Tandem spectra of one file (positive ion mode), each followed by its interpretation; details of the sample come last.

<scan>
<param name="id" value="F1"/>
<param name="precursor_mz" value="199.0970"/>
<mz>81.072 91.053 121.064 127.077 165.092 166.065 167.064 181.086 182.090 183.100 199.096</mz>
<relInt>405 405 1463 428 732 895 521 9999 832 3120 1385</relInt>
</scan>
Ion formula C10H15O4+; adduct and structure open. A better scan would help confirm this. Estimated probability 0.91. Eluted at 1.4 min.
Annotated peaks: 121.064 C8H9O+ | 181.086 C10H13O3+ | 199.096 C10H15O4+ precursor

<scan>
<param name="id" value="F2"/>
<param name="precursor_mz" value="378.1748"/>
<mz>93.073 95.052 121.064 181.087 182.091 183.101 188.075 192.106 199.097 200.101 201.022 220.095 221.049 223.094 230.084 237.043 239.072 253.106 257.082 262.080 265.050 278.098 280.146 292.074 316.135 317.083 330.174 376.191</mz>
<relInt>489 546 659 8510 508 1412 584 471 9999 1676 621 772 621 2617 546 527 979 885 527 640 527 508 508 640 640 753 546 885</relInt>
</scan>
Ion formula probably C16H28NO9+. A better scan would help confirm this. Eluted at 1.5 min.

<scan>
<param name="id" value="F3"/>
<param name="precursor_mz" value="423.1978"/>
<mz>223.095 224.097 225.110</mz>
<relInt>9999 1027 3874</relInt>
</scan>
Ion formula probably C20H32NaO8+. Estimated probability 0.70. Eluted at 1.4 min.
Annotated peaks: 223.095 C10H16NaO4+ | 225.110 C10H18NaO4+

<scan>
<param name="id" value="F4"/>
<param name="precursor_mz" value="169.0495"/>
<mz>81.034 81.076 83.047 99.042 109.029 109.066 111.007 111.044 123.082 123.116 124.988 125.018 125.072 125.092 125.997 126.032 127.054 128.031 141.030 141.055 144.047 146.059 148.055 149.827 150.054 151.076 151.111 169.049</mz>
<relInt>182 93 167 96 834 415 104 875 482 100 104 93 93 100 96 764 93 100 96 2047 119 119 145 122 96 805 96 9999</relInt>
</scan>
C8H9O4+; most likely C8H8O4 as [M+H]+. No structure assigned. Estimated probability 0.88. Eluted at 1.5 min.
Possible structures for C8H8O4 [M+H]+ (probability): 5% 2-hydroxy-5-methoxy-3-methylcyclohexa-2,5-diene-1,4-dione, COC1=CC(=O)C(O)=C(C)C1=O | 3% 3-hydroxy-4-methoxy-6-oxocyclohexa-2,4-diene-1-carbaldehyde, COC1=CC(=O)C(C=O)C=C1O | 3% 3-methoxy-6-methylcyclohex-5-ene-1,2,4-trione, COC1C(=O)C=C(C)C(=O)C1=O | 89% other
Annotated peaks: 81.034 C5H5O+ | 109.029 C6H5O2+ | 111.007 C5H3O3+ | 111.044 C6H7O2+ | 126.032 C6H6O3+• | 141.055 C7H9O3+ | 169.049 C8H9O4+ precursor

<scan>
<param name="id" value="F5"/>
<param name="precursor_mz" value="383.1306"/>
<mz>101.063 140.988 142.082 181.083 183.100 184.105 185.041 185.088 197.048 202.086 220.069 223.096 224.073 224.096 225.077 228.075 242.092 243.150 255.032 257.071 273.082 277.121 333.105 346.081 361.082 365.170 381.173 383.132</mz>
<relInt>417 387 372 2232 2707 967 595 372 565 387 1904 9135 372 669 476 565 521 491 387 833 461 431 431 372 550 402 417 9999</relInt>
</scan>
Ion formula probably C16H24NaO9+. A better scan would help confirm this. Estimated probability 0.81. Eluted at 1.4 min.
Possible structures for C16H24O9 [M+Na]+ (probability): 10% Deoxyloganic acid (Not validated), CC1CCC2C(C(=O)O)=COC(OC3OC(CO)C(O)C(O)C3O)C12 | 90% other
Annotated peaks: 181.083 C8H14NaO3+ | 183.100 C8H16NaO3+ | 185.041 C6H10NaO5+ | 223.096 C12H15O4+ | 383.132 C16H24NaO9+ precursor

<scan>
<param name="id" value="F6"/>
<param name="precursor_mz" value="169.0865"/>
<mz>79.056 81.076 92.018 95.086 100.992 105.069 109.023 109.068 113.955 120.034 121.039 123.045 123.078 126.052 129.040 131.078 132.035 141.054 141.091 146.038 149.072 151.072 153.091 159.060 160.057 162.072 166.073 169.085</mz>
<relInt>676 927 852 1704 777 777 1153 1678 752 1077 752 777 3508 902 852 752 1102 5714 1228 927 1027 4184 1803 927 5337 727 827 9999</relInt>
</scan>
Ion formula C9H13O3+; adduct and structure open. A better scan would help confirm this. Eluted at 1.4 min.

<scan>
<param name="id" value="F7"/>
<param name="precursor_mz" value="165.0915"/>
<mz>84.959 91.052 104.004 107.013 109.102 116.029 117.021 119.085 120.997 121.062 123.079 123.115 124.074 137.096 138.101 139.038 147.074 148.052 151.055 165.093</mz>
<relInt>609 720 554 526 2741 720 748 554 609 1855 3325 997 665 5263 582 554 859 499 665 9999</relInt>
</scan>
Precursor loses CO to 137.096, CH2O2 to 119.085. Fragments with one fitting formula: 137.096 C9H13O+, 119.085 C9H11+. Eluted at 1.5 min.

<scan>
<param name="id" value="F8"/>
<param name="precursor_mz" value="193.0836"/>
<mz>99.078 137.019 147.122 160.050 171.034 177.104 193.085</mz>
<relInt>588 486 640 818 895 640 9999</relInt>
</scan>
Ion formula probably C9H14NaO3+. This ion alone may not settle the call. Eluted at 1.4 min.
